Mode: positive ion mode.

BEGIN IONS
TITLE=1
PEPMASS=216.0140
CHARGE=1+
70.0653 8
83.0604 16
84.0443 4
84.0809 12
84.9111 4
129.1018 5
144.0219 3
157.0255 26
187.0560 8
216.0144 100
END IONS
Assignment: Ion formula probably C6H8KN3NaO2+. This ion alone may not settle the call. It comes off at 14 s.

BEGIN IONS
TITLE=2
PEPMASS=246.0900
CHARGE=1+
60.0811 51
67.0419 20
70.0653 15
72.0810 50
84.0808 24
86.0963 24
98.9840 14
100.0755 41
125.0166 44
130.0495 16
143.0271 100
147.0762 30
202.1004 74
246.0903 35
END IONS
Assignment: Ion formula probably C9H16N3O3S+. Confidence 0.84. It comes off at 19 s.
Peak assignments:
  246.0903: C9H16N3O3S+ precursor
  202.1004: C8H16N3OS+
  147.0762: C5H11N2O3+
  143.0271: C5H7N2OS+
  130.0495: C5H8NO3+
  125.0166: C5H5N2S+
  100.0755: C5H10NO+
  86.0963: C5H12N+
  84.0808: C5H10N+
  72.0810: C4H10N+
  70.0653: C4H8N+
  60.0811: C3H10N+

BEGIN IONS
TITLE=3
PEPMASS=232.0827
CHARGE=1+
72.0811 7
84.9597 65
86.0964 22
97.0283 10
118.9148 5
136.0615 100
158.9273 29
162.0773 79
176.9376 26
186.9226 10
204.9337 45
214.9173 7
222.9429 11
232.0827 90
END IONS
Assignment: Composition C10H10N5O2+; not identified further. This scan alone may not settle the call. It comes off at 27 s.

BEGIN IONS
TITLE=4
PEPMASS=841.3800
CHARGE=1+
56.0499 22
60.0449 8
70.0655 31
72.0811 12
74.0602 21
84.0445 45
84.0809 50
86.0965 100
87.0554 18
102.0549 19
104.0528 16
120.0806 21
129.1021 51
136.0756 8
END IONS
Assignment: Small ions: 136.0756 C8H10NO+, 129.1021 C6H13N2O+, 120.0806 C8H10N+, 102.0549 C4H8NO2+, 87.0554 C3H7N2O+, 86.0965 C5H12N+, 84.0809 C5H10N+, 84.0445 C4H6NO+, 74.0602 C3H8NO+, 72.0811 C4H10N+, 70.0655 C4H8N+, 60.0449 C2H6NO+, 56.0499 C3H6N+. Often a marker: 120.0806 (phenylalanine immonium), 86.0965 (leucine or isoleucine immonium), 84.0809 (lysine or pipecolate immonium); isomers are possible. It comes off at 266 s.

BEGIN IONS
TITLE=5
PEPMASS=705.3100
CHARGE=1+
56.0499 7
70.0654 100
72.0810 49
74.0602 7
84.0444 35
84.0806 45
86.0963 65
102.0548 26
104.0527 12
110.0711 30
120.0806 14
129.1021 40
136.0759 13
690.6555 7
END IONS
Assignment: Small ions: 136.0759 C8H10NO+, 129.1021 C6H13N2O+, 120.0806 C8H10N+, 110.0711 C5H8N3+, 102.0548 C4H8NO2+, 86.0963 C5H12N+, 84.0806 C5H10N+, 84.0444 C4H6NO+, 74.0602 C3H8NO+, 72.0810 C4H10N+, 70.0654 C4H8N+, 56.0499 C3H6N+. Often a marker: 110.0711 (histidine immonium), 86.0963 (leucine or isoleucine immonium), 84.0806 (lysine or pipecolate immonium); isomers are possible. Formula candidates: C38H49N4O5S2+, score 0.09. It comes off at 297 s.

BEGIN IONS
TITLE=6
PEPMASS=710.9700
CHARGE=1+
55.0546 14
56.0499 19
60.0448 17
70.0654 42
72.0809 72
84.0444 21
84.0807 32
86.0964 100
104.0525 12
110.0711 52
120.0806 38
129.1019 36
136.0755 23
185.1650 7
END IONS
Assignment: Small ions: 136.0755 C8H10NO+, 129.1019 C6H13N2O+, 120.0806 C8H10N+, 110.0711 C5H8N3+, 86.0964 C5H12N+, 84.0807 C5H10N+, 84.0444 C4H6NO+, 72.0809 C4H10N+, 70.0654 C4H8N+, 60.0448 C2H6NO+, 56.0499 C3H6N+, 55.0546 C4H7+. Often a marker: 136.0755 (tyrosine immonium), 120.0806 (phenylalanine immonium), 110.0711 (histidine immonium); isomers are possible. It comes off at 301 s.

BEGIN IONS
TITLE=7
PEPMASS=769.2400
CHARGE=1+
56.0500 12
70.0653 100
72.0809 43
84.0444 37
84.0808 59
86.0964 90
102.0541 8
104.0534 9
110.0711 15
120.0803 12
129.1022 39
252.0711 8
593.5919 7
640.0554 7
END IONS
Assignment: Small ions: 129.1022 C6H13N2O+, 120.0803 C8H10N+, 110.0711 C5H8N3+, 86.0964 C5H12N+, 84.0808 C5H10N+, 84.0444 C4H6NO+, 72.0809 C4H10N+, 70.0653 C4H8N+, 56.0500 C3H6N+. Often a marker: 86.0964 (leucine or isoleucine immonium), 84.0808 (lysine or pipecolate immonium), 84.0444 (glutamate or glutamine fragment); isomers are possible. It comes off at 304 s.

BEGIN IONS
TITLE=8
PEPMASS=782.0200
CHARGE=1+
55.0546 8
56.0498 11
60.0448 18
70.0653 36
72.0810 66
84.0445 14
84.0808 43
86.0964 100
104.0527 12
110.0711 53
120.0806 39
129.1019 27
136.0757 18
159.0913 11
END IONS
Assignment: Small ions: 159.0913 C10H11N2+, 136.0757 C8H10NO+, 129.1019 C6H13N2O+, 120.0806 C8H10N+, 110.0711 C5H8N3+, 86.0964 C5H12N+, 84.0808 C5H10N+, 84.0445 C4H6NO+, 72.0810 C4H10N+, 70.0653 C4H8N+, 60.0448 C2H6NO+, 56.0498 C3H6N+, 55.0546 C4H7+. Often a marker: 136.0757 (tyrosine immonium), 120.0806 (phenylalanine immonium), 110.0711 (histidine immonium); isomers are possible. It comes off at 307 s.

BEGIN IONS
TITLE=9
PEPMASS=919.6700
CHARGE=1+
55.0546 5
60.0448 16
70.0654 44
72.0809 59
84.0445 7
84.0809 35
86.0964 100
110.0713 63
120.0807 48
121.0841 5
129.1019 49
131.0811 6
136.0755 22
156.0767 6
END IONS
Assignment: Small ions: 156.0767 C6H10N3O2+, 136.0755 C8H10NO+, 131.0811 C5H11N2O2+, 129.1019 C6H13N2O+, 120.0807 C8H10N+, 110.0713 C5H8N3+, 86.0964 C5H12N+, 84.0809 C5H10N+, 84.0445 C4H6NO+, 72.0809 C4H10N+, 70.0654 C4H8N+, 60.0448 C2H6NO+. Often a marker: 136.0755 (tyrosine immonium), 120.0807 (phenylalanine immonium), 110.0713 (histidine immonium); isomers are possible. It comes off at 311 s.

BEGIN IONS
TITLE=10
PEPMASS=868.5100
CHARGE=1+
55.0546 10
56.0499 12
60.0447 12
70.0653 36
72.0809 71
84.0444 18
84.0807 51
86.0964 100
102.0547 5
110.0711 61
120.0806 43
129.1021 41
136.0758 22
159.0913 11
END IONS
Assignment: Small ions: 159.0913 C10H11N2+, 136.0758 C8H10NO+, 129.1021 C6H13N2O+, 120.0806 C8H10N+, 110.0711 C5H8N3+, 102.0547 C4H8NO2+, 86.0964 C5H12N+, 84.0807 C5H10N+, 84.0444 C4H6NO+, 72.0809 C4H10N+, 70.0653 C4H8N+, 60.0447 C2H6NO+, 56.0499 C3H6N+, 55.0546 C4H7+. Often a marker: 136.0758 (tyrosine immonium), 120.0806 (phenylalanine immonium), 110.0711 (histidine immonium); isomers are possible. It comes off at 315 s.

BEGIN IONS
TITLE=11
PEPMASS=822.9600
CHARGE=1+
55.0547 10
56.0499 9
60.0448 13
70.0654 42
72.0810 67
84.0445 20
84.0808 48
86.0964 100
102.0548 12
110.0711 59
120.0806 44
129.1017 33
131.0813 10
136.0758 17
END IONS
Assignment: Small ions: 136.0758 C8H10NO+, 131.0813 C5H11N2O2+, 120.0806 C8H10N+, 110.0711 C5H8N3+, 102.0548 C4H8NO2+, 86.0964 C5H12N+, 84.0808 C5H10N+, 84.0445 C4H6NO+, 72.0810 C4H10N+, 70.0654 C4H8N+, 60.0448 C2H6NO+, 56.0499 C3H6N+, 55.0547 C4H7+. Often a marker: 136.0758 (tyrosine immonium), 120.0806 (phenylalanine immonium), 110.0711 (histidine immonium); isomers are possible. It comes off at 316 s.

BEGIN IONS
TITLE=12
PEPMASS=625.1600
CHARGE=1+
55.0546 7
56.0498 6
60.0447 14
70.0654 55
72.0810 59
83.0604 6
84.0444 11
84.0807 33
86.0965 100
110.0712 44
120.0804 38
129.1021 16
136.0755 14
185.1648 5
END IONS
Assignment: Small ions: 136.0755 C8H10NO+, 129.1021 C6H13N2O+, 120.0804 C8H10N+, 110.0712 C5H8N3+, 86.0965 C5H12N+, 84.0807 C5H10N+, 84.0444 C4H6NO+, 83.0604 C4H7N2+, 72.0810 C4H10N+, 70.0654 C4H8N+, 60.0447 C2H6NO+, 56.0498 C3H6N+, 55.0546 C4H7+. Often a marker: 120.0804 (phenylalanine immonium), 110.0712 (histidine immonium), 86.0965 (leucine or isoleucine immonium); isomers are possible. It comes off at 322 s.

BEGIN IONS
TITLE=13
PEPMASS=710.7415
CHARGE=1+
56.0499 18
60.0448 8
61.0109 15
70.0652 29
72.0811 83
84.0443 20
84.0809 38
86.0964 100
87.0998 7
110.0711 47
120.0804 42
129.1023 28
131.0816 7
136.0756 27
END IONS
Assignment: Small ions: 136.0756 C8H10NO+, 131.0816 C5H11N2O2+, 129.1023 C6H13N2O+, 120.0804 C8H10N+, 110.0711 C5H8N3+, 86.0964 C5H12N+, 84.0809 C5H10N+, 84.0443 C4H6NO+, 72.0811 C4H10N+, 70.0652 C4H8N+, 60.0448 C2H6NO+, 56.0499 C3H6N+. Often a marker: 136.0756 (tyrosine immonium), 120.0804 (phenylalanine immonium), 110.0711 (histidine immonium); isomers are possible. It comes off at 324 s.

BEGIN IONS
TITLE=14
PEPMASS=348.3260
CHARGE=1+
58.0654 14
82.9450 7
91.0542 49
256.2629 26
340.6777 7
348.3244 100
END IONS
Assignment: Likely formula C23H42NO ([M]+, ion C23H42NO+). Confidence 0.87. It comes off at 325 s.
Ranked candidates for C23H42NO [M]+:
  CCCCCCCCCCCCC(O)C[N+](C)(C)Cc1ccccc1 (in silico) 16%
  something else 84%
Peak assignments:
  348.3244: C23H42NO+ precursor
  256.2629: C16H34NO+
  91.0542: C7H7+
  58.0654: C3H8N+

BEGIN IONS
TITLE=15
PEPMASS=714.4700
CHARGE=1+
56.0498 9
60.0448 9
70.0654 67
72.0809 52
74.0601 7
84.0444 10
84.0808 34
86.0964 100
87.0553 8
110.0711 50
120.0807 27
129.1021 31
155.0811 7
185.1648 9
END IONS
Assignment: Small ions: 155.0811 C7H11N2O2+, 129.1021 C6H13N2O+, 120.0807 C8H10N+, 110.0711 C5H8N3+, 87.0553 C3H7N2O+, 86.0964 C5H12N+, 84.0808 C5H10N+, 84.0444 C4H6NO+, 74.0601 C3H8NO+, 72.0809 C4H10N+, 70.0654 C4H8N+, 60.0448 C2H6NO+, 56.0498 C3H6N+. Often a marker: 120.0807 (phenylalanine immonium), 110.0711 (histidine immonium), 86.0964 (leucine or isoleucine immonium); isomers are possible. It comes off at 325 s.

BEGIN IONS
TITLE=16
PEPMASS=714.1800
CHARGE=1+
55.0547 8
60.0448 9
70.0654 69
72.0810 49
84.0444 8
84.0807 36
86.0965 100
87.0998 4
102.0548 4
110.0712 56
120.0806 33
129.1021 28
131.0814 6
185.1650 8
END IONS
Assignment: Small ions: 131.0814 C5H11N2O2+, 129.1021 C6H13N2O+, 120.0806 C8H10N+, 110.0712 C5H8N3+, 86.0965 C5H12N+, 84.0807 C5H10N+, 84.0444 C4H6NO+, 72.0810 C4H10N+, 70.0654 C4H8N+, 60.0448 C2H6NO+, 55.0547 C4H7+. Often a marker: 120.0806 (phenylalanine immonium), 110.0712 (histidine immonium), 86.0965 (leucine or isoleucine immonium); isomers are possible. It comes off at 327 s.

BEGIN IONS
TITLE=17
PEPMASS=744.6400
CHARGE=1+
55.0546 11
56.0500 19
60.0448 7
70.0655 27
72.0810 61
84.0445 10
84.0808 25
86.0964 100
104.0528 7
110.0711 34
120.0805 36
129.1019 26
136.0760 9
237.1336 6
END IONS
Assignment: Small ions: 136.0760 C8H10NO+, 129.1019 C6H13N2O+, 120.0805 C8H10N+, 110.0711 C5H8N3+, 86.0964 C5H12N+, 84.0808 C5H10N+, 84.0445 C4H6NO+, 72.0810 C4H10N+, 70.0655 C4H8N+, 60.0448 C2H6NO+, 56.0500 C3H6N+, 55.0546 C4H7+. Often a marker: 120.0805 (phenylalanine immonium), 110.0711 (histidine immonium), 86.0964 (leucine or isoleucine immonium); isomers are possible. It comes off at 336 s.

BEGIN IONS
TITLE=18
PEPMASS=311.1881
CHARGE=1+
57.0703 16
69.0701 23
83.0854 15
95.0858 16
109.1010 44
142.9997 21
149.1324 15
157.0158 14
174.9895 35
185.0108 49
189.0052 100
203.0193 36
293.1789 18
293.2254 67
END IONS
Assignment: Losses from the precursor: H2O to 293.1789. Small ions: 149.1324 C11H17+, 109.1010 C8H13+, 95.0858 C7H11+, 83.0854 C6H11+, 69.0701 C5H9+, 57.0703 C4H9+. It comes off at 463 s.

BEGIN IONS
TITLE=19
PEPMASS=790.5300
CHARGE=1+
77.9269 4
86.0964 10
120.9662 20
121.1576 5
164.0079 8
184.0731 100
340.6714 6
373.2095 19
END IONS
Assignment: Ion formula probably C43H78NNaO8P+. Confidence 0.77. It comes off at 465 s.
Peak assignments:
  164.0079: C2H8NNaO4P+
  86.0964: C5H12N+

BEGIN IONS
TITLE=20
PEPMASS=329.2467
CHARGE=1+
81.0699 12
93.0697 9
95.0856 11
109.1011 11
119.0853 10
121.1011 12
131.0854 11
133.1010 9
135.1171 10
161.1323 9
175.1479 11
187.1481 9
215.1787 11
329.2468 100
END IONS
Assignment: Probably FA 22:5;O, C22H34O3, as [M+H-H2O]+. Confidence 0.81. It comes off at 466 s.
Peak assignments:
  329.2468: C22H33O2+ precursor
  215.1787: C16H23+
  187.1481: C14H19+
  175.1479: C13H19+
  161.1323: C12H17+
  135.1171: C10H15+
  133.1010: C10H13+
  131.0854: C10H11+
  121.1011: C9H13+
  119.0853: C9H11+
  109.1011: C8H13+
  95.0856: C7H11+
  93.0697: C7H9+
  81.0699: C6H9+

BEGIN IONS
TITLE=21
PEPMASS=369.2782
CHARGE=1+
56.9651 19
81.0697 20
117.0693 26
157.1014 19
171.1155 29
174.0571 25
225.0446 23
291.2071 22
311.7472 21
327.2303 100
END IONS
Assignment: Ion formula probably C25H37O2+. Confidence 0.72. It comes off at 476 s.
Ranked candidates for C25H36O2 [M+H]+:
  C=CCC=CCC=CCCCCCCCc1cccc(OCCC)c1C=O 9%
  CC(C)C1(C)CC2CCC23C2(C)CCC4=C(COC4=O)C2CC2CC23C1C 3%
  something else 88%
Peak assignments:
  327.2303: C22H31O2+
  157.1014: C12H13+
  117.0693: C9H9+
  81.0697: C6H9+

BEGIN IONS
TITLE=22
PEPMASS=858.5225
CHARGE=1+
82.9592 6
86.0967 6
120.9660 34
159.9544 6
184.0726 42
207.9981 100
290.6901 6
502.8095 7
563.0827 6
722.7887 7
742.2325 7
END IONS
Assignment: A weak lead: PS 40:6, C46H78NO10P, [M+Na]+. This ion alone may not settle the call. Confidence 0.69. It comes off at 482 s.
Peak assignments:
  207.9981: C3H8NNaO6P+
  86.0967: C5H12N+

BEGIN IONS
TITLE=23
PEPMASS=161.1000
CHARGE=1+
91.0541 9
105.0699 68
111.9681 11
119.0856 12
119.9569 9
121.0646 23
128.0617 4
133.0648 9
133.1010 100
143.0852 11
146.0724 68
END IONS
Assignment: No annotation. It comes off at 484 s.

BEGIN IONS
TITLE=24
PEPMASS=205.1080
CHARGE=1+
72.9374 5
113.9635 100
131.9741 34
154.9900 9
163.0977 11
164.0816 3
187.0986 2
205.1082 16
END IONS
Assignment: Losses from the precursor: C2H2O to 163.0977. Small ions: 163.0977 C8H11N4+. It comes off at 494 s.

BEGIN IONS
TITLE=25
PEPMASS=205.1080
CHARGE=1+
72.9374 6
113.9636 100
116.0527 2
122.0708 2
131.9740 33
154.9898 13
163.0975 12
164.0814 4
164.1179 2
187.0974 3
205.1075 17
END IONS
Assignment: Losses from the precursor: C2H2O to 163.0975. Small ions: 163.0975 C8H11N4+. It comes off at 527 s.

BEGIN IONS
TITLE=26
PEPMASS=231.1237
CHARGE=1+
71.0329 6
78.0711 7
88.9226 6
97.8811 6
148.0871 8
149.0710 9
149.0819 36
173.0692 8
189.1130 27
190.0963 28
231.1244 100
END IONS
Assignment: Composition C12H15N4O+; not identified further. This scan alone may not settle the call. Confidence 0.97. It comes off at 535 s.
Peak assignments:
  231.1244: C12H15N4O+ precursor
  190.0963: C10H12N3O+
  189.1130: C10H13N4+
  149.0819: C7H9N4+
  149.0710: C8H9N2O+
  148.0871: C8H10N3+

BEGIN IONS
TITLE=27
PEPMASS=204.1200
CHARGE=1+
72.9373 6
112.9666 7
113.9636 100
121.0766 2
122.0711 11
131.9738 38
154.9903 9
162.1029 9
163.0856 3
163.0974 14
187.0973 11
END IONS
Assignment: Small ions: 122.0711 C6H8N3+. It comes off at 547 s.

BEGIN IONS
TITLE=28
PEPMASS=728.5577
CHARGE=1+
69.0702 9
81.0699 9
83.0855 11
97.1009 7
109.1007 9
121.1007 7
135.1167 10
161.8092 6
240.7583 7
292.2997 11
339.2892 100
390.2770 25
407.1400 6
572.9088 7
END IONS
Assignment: A weak lead: PE O-36:3, C41H78NO7P, [M+H]+. Confidence 0.52. It comes off at 553 s.
Peak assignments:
  390.2770: C20H41NO4P+
  339.2892: C21H39O3+
  292.2997: C20H38N+
  135.1167: C10H15+
  121.1007: C9H13+
  109.1007: C8H13+
  97.1009: C7H13+
  83.0855: C6H11+
  81.0699: C6H9+
  69.0702: C5H9+

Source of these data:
Species: Mus musculus
MS platform: Q Exactive
Study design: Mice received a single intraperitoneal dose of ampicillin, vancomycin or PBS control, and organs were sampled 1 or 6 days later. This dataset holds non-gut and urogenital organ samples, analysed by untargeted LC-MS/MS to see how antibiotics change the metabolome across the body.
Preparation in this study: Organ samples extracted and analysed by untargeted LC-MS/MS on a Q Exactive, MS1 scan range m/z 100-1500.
Run details: sex: female
Dataset: ABX 3D Mouse Plates 22-28
